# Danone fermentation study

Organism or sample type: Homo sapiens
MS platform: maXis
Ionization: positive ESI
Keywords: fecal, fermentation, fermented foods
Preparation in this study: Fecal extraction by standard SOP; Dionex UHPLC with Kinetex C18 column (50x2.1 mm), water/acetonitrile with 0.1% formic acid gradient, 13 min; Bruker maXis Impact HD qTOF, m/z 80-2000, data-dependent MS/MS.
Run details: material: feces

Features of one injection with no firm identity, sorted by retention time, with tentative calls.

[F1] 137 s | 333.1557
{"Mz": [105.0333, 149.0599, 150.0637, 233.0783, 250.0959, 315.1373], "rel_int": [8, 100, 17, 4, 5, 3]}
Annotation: Candidate ion formulas, none certain: C16H21N4O4+ 0.33.

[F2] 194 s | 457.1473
{"Mz": [89.0612, 149.0594, 155.0956, 177.1186, 232.0724, 233.0793, 234.0859, 243.1304, 243.1513, 244.1418, 249.1353, 251.1660, 259.0810, 305.0695, 363.1551, 392.1340, 454.2495, 457.1460], "rel_int": [18, 10, 11, 18, 20, 100, 20, 11, 11, 12, 14, 10, 21, 11, 12, 10, 11, 23], "ion": ["", "C9H9O2+", "", "", "C13H12O4+•", "", "C11H15NaO4+•", "", "", "C14H21NaO2+•", "", "", "C11H15O7+", "", "", "", "", "precursor"]}
Annotation: Ion formula probably C22H26NaO9+.

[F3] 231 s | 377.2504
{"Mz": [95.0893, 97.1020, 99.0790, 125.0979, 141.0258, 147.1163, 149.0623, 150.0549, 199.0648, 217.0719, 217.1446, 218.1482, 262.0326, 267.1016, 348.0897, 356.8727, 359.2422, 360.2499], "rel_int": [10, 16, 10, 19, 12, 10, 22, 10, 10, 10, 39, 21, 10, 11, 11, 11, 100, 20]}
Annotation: Fragments with one fitting formula: 147.1163 C11H15+, 97.1020 C7H13+.

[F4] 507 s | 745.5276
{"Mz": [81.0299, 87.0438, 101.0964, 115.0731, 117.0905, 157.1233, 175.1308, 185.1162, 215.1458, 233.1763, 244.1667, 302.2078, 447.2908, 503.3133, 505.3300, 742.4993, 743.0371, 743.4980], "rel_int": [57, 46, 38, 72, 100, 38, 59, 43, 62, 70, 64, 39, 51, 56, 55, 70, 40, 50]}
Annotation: Fragments with one fitting formula: 101.0964 C6H13O+, 87.0438 C4H7O2+.
